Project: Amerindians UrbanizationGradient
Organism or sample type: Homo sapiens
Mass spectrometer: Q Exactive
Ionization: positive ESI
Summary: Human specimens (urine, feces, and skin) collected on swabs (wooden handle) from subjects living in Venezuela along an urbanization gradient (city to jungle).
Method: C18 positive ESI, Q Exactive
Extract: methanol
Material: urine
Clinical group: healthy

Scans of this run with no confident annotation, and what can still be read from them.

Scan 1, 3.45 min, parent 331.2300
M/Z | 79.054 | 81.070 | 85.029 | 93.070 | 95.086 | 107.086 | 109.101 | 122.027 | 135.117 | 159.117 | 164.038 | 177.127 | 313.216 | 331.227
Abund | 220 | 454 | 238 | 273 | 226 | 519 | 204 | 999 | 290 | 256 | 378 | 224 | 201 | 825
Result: Best ion formula, uncertain: C17H32NO5+. What was isolated is the M+1 isotope of that ion.

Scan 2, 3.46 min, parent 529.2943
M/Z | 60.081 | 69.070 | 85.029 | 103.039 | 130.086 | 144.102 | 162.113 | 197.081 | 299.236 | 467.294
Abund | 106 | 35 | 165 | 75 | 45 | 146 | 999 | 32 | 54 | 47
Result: By mass alone: 162.113 C7H16NO3+, 103.039 C4H7O3+, 85.029 C4H5O2+, 60.081 C3H10N+. Possible markers: 85.029 (the acylcarnitine marker). Formula candidates: C26H45N2O7S+ (97% of fragment height).

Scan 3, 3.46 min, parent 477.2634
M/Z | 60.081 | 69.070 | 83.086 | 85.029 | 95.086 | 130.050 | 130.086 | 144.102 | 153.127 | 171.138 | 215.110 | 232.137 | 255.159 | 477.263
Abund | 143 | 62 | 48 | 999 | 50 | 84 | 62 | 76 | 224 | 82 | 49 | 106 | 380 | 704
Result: Ion C22H41N2O7S+, likely [M+H]+ of C22H40N2O7S; structure open.
Possible structures for C22H40N2O7S [M+H]+ (probability): 0.13 CCCCCCCC(CC(=O)OC(CC(=O)[O-])C[N+](C)(C)C)SCC(NC(C)=O)C(=O)O (in silico); 0.87 none of these
Fragment ions: 60.081: C3H10N+; 69.070: C5H9+; 83.086: C6H11+; 85.029: C4H5O2+; 95.086: C7H11+; 130.050: C5H8NO3+; 130.086: C6H12NO2+; 144.102: C7H14NO2+; 153.127: C10H17O+; 171.138: C10H19O2+; 215.110: C11H19O2S+; 232.137: C11H22NO2S+; 255.159: C14H23O4+; 477.263: C22H41N2O7S+ (precursor)

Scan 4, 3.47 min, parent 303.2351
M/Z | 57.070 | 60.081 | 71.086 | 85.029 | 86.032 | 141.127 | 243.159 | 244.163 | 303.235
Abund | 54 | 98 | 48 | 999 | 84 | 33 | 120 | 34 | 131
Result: By mass alone: 85.029 C4H5O2+, 60.081 C3H10N+, 57.070 C4H9+. Possible markers: 85.029 (the acylcarnitine marker). Formula candidates: C17H35O2S+ (63% of fragment height).

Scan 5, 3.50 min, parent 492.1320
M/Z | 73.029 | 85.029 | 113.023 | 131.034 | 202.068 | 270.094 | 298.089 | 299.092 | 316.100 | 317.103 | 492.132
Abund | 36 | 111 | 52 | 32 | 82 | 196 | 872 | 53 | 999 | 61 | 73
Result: Neutral losses: C6H8O6 to 316.100. Formula candidates: C23H26NO9S+ (96% of fragment height). Assuming C23H26NO9S+: fragment formulas: 316.100 C17H18NO3S+, 298.089 C17H16NO2S+, 270.094 C16H16NOS+, 202.068 C12H12NS+, 113.023 C5H5O3+, 85.029 C4H5O2+.

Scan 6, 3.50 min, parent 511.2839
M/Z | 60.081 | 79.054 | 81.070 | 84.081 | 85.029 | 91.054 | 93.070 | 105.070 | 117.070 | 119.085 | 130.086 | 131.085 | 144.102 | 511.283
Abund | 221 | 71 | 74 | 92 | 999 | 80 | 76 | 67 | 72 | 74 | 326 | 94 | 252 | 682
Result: By mass alone: 131.085 C10H11+, 119.085 C9H11+, 117.070 C9H9+, 105.070 C8H9+, 93.070 C7H9+, 91.054 C7H7+, 85.029 C4H5O2+, 84.081 C5H10N+, 81.070 C6H9+, 79.054 C6H7+, 60.081 C3H10N+. Possible markers: 85.029 (the acylcarnitine marker). Formula candidates: C26H43N2O6S+ (100% of fragment height).

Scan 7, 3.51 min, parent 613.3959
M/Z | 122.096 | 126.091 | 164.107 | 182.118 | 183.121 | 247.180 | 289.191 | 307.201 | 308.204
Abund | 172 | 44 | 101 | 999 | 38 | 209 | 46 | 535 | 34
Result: The ion at 307.201 would be the monomer if this is a proton-bound dimer. By mass alone: 164.107 C10H14NO+, 122.096 C8H12N+. Formula candidates: C34H53N4O6+ (95% of fragment height).

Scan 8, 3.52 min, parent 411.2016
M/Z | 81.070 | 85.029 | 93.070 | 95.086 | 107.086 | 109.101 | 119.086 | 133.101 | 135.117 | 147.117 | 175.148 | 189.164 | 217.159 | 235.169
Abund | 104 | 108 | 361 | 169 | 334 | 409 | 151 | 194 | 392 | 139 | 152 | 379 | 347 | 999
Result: Best ion formula, uncertain: C21H31O8+. A better scan would help confirm this.
Fragment ions: 81.070: C6H9+; 85.029: C4H5O2+; 93.070: C7H9+; 95.086: C7H11+; 107.086: C8H11+; 109.101: C8H13+; 119.086: C9H11+; 133.101: C10H13+; 135.117: C10H15+; 147.117: C11H15+; 175.148: C13H19+; 189.164: C14H21+; 217.159: C15H21O+ (C6H10O7 lost); 235.169: C15H23O2+ (C6H8O6 lost)

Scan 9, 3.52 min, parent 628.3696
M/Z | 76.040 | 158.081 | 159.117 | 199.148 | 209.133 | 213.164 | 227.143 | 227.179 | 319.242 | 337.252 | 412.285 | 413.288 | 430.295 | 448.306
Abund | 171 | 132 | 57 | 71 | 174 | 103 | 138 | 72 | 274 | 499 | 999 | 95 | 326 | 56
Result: Ion C32H54NO11+, likely [M+H]+ of C32H53NO11; structure open. Likely class: Steroids and steroid derivatives.
Possible structures for C32H53NO11 [M+H]+ (probability): 0.08 CC(CCC(=O)NCC(=O)O)C1CCC2C3C(O)CC4CC(OC5OC(CO)C(O)C(O)C5O)CCC4(C)C3CC(O)C12C (in silico); 0.03 CC(CCC(=O)NCC(=O)O)C1CCC2C3C(O)CC4CC(O)CCC4(C)C3CC(OC3OC(CO)C(O)C(O)C3O)C12C (in silico); 0.89 none of these
Fragment ions: 76.040: C2H6NO2+; 158.081: C7H12NO3+; 159.117: C12H15+; 199.148: C15H19+; 209.133: C16H17+; 213.164: C16H21+; 227.143: C16H19O+; 227.179: C17H23+; 319.242: C24H31+; 337.252: C24H33O+; 430.295: C26H40NO4+ (C6H14O7 lost); 448.306: C26H42NO5+ (C6H12O6 lost)

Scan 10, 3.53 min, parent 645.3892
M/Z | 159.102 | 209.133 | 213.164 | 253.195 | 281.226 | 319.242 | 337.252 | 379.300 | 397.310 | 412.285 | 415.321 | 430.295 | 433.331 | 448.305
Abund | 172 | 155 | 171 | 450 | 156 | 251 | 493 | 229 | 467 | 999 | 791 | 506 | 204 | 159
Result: By mass alone: 159.102 C8H15O3+.

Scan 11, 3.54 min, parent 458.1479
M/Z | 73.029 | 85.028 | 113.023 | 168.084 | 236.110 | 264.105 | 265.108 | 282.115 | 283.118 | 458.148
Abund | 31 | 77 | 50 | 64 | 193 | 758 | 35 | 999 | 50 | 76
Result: Neutral losses: C6H8O6 to 282.115. Formula candidates: C20H28NO9S+ (100% of fragment height). Assuming C20H28NO9S+: fragment formulas: 282.115 C14H20NO3S+, 264.105 C14H18NO2S+, 236.110 C13H18NOS+, 168.084 C9H14NS+, 113.023 C5H5O3+, 85.028 C4H5O2+.

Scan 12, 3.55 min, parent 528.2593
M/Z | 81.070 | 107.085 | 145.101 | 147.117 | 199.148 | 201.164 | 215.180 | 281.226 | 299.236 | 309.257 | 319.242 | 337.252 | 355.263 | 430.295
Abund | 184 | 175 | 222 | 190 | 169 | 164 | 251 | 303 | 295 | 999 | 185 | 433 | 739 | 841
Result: Ion C26H42NO8S+, likely [M+H]+ of C26H41NO8S; structure open. Likely class: Steroids and steroid derivatives.
Possible structures for C26H41NO8S [M+H]+ (probability): 0.12 CC(CCC(=O)NCC(=O)O)C1CCC2C3CCC4CC(OS(=O)(=O)O)CCC4(C)C3CC(=O)C12C (in silico); 0.88 none of these
Fragment ions: 81.070: C6H9+; 107.085: C8H11+; 145.101: C11H13+; 147.117: C11H15+; 199.148: C15H19+; 201.164: C15H21+; 215.180: C16H23+; 281.226: C21H29+; 299.236: C21H31O+; 309.257: C23H33+; 319.242: C24H31+; 337.252: C24H33O+ (C2H9NO7S lost); 355.263: C24H35O2+ (C2H7NO6S lost); 430.295: C26H40NO4+ (H2O4S lost)

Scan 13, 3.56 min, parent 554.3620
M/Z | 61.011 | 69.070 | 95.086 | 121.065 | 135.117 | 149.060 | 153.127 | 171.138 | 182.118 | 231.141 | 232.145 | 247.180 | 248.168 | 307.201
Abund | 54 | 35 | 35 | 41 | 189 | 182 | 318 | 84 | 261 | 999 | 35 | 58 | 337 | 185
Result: By mass alone: 153.127 C10H17O+, 135.117 C10H15+.

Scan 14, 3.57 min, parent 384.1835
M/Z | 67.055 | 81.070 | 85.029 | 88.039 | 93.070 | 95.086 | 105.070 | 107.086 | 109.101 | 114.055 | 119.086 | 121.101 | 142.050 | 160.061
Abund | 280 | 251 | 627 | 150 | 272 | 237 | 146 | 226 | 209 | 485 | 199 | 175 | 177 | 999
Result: Best ion formula, uncertain: C17H31NNaO5S+. This ion alone may not settle the call.
Fragment ions: 67.055: C5H7+; 81.070: C6H9+; 85.029: C4H5O2+; 88.039: C3H6NO2+; 93.070: C7H9+; 95.086: C7H11+; 105.070: C8H9+; 107.086: C8H11+; 109.101: C8H13+; 114.055: C5H8NO2+; 119.086: C9H11+; 121.101: C9H13+; 142.050: C6H8NO3+; 160.061: C6H10NO4+

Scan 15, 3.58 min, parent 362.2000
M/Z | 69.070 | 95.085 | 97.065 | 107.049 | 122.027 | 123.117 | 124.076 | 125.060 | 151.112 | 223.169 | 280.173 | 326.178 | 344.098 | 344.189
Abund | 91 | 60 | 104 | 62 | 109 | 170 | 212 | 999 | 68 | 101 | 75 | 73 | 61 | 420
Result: Best ion formula, uncertain: C17H32NO5S+.
Fragment ions: 69.070: C5H9+; 95.085: C7H11+; 97.065: C6H9O+; 107.049: C7H7O+; 122.027: C3H8NO2S+; 123.117: C9H15+; 124.076: C7H10NO+; 125.060: C7H9O2+; 151.112: C10H15O+; 223.169: C14H23O2+ (C3H9NO3S lost); 280.173: C16H26NOS+ (CH6O4 lost); 326.178: C17H28NO3S+ (2 H2O lost); 344.189: C17H30NO4S+ (H2O lost)

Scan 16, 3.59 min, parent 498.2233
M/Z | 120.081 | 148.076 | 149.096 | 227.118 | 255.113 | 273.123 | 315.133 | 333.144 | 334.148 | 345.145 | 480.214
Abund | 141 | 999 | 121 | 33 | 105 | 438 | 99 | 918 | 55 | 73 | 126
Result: Ion C26H32N3O7+, likely [M+H]+ of C26H31N3O7; structure open.
Fragment ions: 120.081: C8H10N+; 148.076: C9H10NO+; 149.096: C10H13O+; 255.113: C15H15N2O2+; 273.123: C15H17N2O3+; 315.133: C17H19N2O4+ (C9H13NO3 lost); 333.144: C17H21N2O5+ (C9H11NO2 lost); 345.145: C18H21N2O5+ (C8H11NO2 lost); 480.214: C26H30N3O6+ (H2O lost)

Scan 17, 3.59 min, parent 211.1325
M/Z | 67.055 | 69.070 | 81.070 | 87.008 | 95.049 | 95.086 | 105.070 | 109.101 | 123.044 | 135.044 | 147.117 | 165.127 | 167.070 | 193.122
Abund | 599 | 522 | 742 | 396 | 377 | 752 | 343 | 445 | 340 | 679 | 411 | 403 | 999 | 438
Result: Ion formula C12H19O3+; adduct and structure open. A better scan would help confirm this.
Possible structures for C12H18O3 [M+H]+ (probability): 0.08 CC1CCCCCC=CC(=O)CC(=O)O1 (in silico); 0.03 1-oxacyclotridec-10-ene-2,4-dione, O=C1CCCCCC=CCCOC(=O)C1; 0.89 none of these
Fragment ions: 67.055: C5H7+ (C7H12O3 lost); 69.070: C5H9+ (C7H10O3 lost); 81.070: C6H9+ (C6H10O3 lost); 87.008: C3H3O3+ (C9H16 lost); 95.049: C6H7O+ (C6H12O2 lost); 95.086: C7H11+ (C5H8O3 lost); 105.070: C8H9+ (C4H10O3 lost); 109.101: C8H13+ (C4H6O3 lost); 123.044: C7H7O2+ (C5H12O lost); 147.117: C11H15+ (CH2O2 + H2O lost); 165.127: C11H17O+ (CH2O2 lost); 167.070: C9H11O3+ (C3H8 lost); 193.122: C12H17O2+ (H2O lost)

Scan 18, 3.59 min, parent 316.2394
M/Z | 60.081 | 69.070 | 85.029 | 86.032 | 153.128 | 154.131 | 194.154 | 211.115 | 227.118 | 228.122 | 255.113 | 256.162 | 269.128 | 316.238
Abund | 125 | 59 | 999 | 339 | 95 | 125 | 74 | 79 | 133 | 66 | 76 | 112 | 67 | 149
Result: By mass alone: 153.128 C10H17O+, 85.029 C4H5O2+, 69.070 C5H9+, 60.081 C3H10N+. Possible markers: 85.029 (the acylcarnitine marker).

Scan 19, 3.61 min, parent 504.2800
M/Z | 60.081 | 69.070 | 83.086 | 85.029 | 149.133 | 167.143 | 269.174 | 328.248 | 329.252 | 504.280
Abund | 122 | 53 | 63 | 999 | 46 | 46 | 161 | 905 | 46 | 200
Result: Best ion formula, uncertain: C24H42NO10+. A better scan would help confirm this.
Fragment ions: 60.081: C3H10N+; 69.070: C5H9+; 83.086: C6H11+; 85.029: C4H5O2+; 149.133: C11H17+; 167.143: C11H19O+; 269.174: C15H25O4+; 328.248: C18H34NO4+ (C6H8O6 lost); 504.280: C24H42NO10+ (precursor)

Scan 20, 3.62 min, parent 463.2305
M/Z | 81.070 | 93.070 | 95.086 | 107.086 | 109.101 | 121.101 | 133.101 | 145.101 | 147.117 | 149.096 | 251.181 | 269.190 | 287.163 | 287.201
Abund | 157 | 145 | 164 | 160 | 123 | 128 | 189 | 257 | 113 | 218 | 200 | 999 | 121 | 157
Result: Best ion formula, uncertain: C25H35O8+.
Possible structures for C25H34O8 [M+H]+ (probability): 0.32 6-dehydrotestosterone 17-glucosiduronic acid, CC12CCC(=O)C=C1C=CC1C2CCC2(C)C(OC3OC(C(=O)O)C(O)C(O)C3O)CCC12; 0.07 CC(=O)OC1CCC2C3CCC4=CC(=O)CCC4(C)C3C(OC(=O)CCOC(=O)O)CC12C; 0.04 CC12CCC3C(CC=C4C=C(OC5OC(C(=O)O)C(O)C(O)C5O)CCC43C)C1CCC2=O; 0.57 none of these
Fragment ions: 81.070: C6H9+; 93.070: C7H9+; 95.086: C7H11+; 107.086: C8H11+; 109.101: C8H13+; 121.101: C9H13+; 133.101: C10H13+; 145.101: C11H13+; 147.117: C11H15+; 149.096: C10H13O+; 251.181: C19H23+; 269.190: C19H25O+ (C6H10O7 lost); 287.163: C18H23O3+ (C7H12O5 lost); 287.201: C19H27O2+ (C6H8O6 lost)

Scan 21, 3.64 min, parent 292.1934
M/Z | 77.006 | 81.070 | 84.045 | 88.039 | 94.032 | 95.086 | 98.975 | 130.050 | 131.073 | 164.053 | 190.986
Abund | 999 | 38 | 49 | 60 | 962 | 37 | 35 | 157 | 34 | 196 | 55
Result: Formula candidates: C14H30NO3S+ (76% of fragment height). The first would be C14H29NO3S as [M+H]+. Assuming C14H30NO3S+: assigned ions: 130.050 C5H8NO3+, 94.032 C2H8NOS+, 88.039 C3H6NO2+, 84.045 C4H6NO+, 77.006 C2H5OS+.

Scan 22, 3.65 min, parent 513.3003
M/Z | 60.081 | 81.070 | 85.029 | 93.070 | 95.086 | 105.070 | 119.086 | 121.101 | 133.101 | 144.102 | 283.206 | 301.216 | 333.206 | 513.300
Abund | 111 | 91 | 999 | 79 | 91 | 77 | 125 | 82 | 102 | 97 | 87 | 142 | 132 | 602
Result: By mass alone: 133.101 C10H13+, 121.101 C9H13+, 119.086 C9H11+, 105.070 C8H9+, 95.086 C7H11+, 93.070 C7H9+, 85.029 C4H5O2+, 81.070 C6H9+, 60.081 C3H10N+. Possible markers: 85.029 (the acylcarnitine marker). Formula candidates: C22H45N2O11+ (96% of fragment height).

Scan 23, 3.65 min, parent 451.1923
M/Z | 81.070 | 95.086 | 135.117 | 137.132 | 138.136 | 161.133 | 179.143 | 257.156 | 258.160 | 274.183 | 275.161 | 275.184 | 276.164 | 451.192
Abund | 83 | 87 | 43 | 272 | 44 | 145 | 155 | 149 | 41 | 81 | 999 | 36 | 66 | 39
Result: Best ion formula, uncertain: C21H32NaO9+.
Fragment ions: 81.070: C6H9+; 95.086: C7H11+; 135.117: C10H15+; 137.132: C10H17+; 161.133: C12H17+; 179.143: C12H19O+; 275.161: C15H24NaO3+ (C6H8O6 lost); 451.192: C21H32NaO9+ (precursor)

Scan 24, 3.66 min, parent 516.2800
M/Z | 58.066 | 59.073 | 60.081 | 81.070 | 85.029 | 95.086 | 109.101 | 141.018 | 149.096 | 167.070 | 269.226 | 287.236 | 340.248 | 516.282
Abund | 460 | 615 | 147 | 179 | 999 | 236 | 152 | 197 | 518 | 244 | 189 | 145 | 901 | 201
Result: Best ion formula, uncertain: C25H42NO10+.
Fragment ions: 58.066: C3H8N+; 60.081: C3H10N+; 81.070: C6H9+; 85.029: C4H5O2+; 95.086: C7H11+; 109.101: C8H13+; 141.018: C6H5O4+; 149.096: C10H13O+; 167.070: C9H11O3+; 269.226: C20H29+; 287.236: C20H31O+; 340.248: C19H34NO4+ (C6H8O6 lost); 516.282: C25H42NO10+ (precursor)

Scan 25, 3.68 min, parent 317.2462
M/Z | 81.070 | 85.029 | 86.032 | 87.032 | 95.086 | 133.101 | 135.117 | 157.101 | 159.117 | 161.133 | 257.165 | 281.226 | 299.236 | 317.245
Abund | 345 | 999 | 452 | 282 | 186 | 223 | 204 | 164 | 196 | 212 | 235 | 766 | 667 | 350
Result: [M+H]+ of C21H32O2; best candidate, uncertain: pregnenolone, CC(=O)C1CCC2C3CC=C4CC(O)CCC4(C)C3CCC12C.
Possible structures for C21H32O2 [M+H]+ (probability): 0.52 pregnenolone, CC(=O)C1CCC2C3CC=C4CC(O)CCC4(C)C3CCC12C; 0.48 none of these
Fragment ions: 81.070: C6H9+; 85.029: C4H5O2+; 95.086: C7H11+; 133.101: C10H13+ (C11H20O2 lost); 135.117: C10H15+ (C11H18O2 lost); 157.101: C12H13+ (C9H20O2 lost); 159.117: C12H15+ (C9H18O2 lost); 161.133: C12H17+ (C9H16O2 lost); 281.226: C21H29+ (2 H2O lost); 299.236: C21H31O+ (H2O lost); 317.245: C21H33O2+ (precursor)

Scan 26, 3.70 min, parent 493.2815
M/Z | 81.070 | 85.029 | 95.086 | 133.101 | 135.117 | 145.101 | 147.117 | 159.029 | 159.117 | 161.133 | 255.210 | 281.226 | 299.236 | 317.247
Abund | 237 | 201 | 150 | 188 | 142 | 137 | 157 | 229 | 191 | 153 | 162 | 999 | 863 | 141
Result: Best ion formula, uncertain: C27H41O8+. Likely class: Steroids and steroid derivatives.
Possible structures (probability): 0.09 CC(=O)C1CCC2C3CC=C4CC(OC5OC(C(=O)O)C(O)C(O)C5O)CCC4(C)C3CCC12C as [M+H]+ (in silico); 0.03 17alpha-hydroxypregnanolone glucuronide, CC(=O)C1(O)CCC2C3CCC4CC(OC5OC(C(=O)O)C(O)C(O)C5O)CCC4(C)C3CCC21C as [M+H-H2O]+; 0.88 none of these
Fragment ions: 81.070: C6H9+; 85.029: C4H5O2+; 95.086: C7H11+; 133.101: C10H13+; 135.117: C10H15+; 145.101: C11H13+; 147.117: C11H15+; 159.029: C6H7O5+; 159.117: C12H15+; 161.133: C12H17+; 255.210: C19H27+; 281.226: C21H29+; 299.236: C21H31O+ (C6H10O7 lost); 317.247: C21H33O2+ (C6H8O6 lost)

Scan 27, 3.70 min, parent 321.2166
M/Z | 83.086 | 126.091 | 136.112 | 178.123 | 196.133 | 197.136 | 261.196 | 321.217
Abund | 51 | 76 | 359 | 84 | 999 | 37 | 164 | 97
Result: Ion formula C21H30NaO+; adduct and structure open. This ion alone may not settle the call. Some main peaks are unassigned, so the spectrum may be mixed.

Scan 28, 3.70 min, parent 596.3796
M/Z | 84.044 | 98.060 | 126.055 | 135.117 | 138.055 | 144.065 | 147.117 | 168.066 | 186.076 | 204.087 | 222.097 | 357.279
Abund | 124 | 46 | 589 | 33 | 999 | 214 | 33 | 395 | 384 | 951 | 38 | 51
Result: [M+H]+ of C32H53NO9; a weak lead is CC(=O)NC1C(OC2CC3C4CCC(C(C)CCC(=O)O)C4(C)CCC3C3(C)CCC(O)CC23)OC(CO)C(O)C1O or something close to it. Likely class: Steroids and steroid derivatives.
Possible structures for C32H53NO9 [M+H]+ (probability): 0.11 CC(=O)NC1C(OC2CC3C4CCC(C(C)CCC(=O)O)C4(C)CCC3C3(C)CCC(O)CC23)OC(CO)C(O)C1O; 0.08 CC(=O)NC1C(OC2CCC3(C)C(C2)CC(O)C2C3CCC3(C)C(C(C)CCC(=O)O)CCC23)OC(CO)C(O)C1O; 0.05 CC(=O)NC1C(OC2CC3CC(O)CCC3(C)C3CCC4(C)C(C(C)CCC(=O)O)CCC4C23)OC(CO)C(O)C1O; 0.05 CC(=O)NC1C(OC2CCC3(C)C(CCC4C3CC(O)C3(C)C(C(C)CCC(=O)O)CCC43)C2)OC(CO)C(O)C1O; 0.04 CC(=O)NC1C(OC2CCC3(C)C(C2)C(O)CC2C4CCC(C(C)CCC(=O)O)C4(C)CCC23)OC(CO)C(O)C1O; 0.67 none of these
Fragment ions: 84.044: C4H6NO+; 98.060: C5H8NO+; 126.055: C6H8NO2+; 138.055: C7H8NO2+; 144.065: C6H10NO3+; 168.066: C8H10NO3+; 186.076: C8H12NO4+; 204.087: C8H14NO5+; 357.279: C24H37O2+

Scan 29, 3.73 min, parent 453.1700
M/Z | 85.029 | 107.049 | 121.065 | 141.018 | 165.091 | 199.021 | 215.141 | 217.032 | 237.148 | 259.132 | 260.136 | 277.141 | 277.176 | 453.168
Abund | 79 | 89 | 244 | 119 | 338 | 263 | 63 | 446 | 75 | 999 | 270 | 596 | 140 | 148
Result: Ion C20H30NaO10+, likely [M+Na]+ of C20H30O10; structure open. A better scan would help confirm this.
Fragment ions: 85.029: C4H5O2+; 107.049: C7H7O+; 121.065: C8H9O+; 141.018: C6H5O4+; 165.091: C10H13O2+; 199.021: C6H8NaO6+; 215.141: C13H20NaO+; 217.032: C6H10NaO7+; 237.148: C14H21O3+; 259.132: C16H19O3+ (C4H11NaO7 lost); 277.141: C14H22NaO4+ (C6H8O6 lost); 277.176: C15H26NaO3+ (C5H4O7 lost); 453.168: C20H30NaO10+ (precursor)
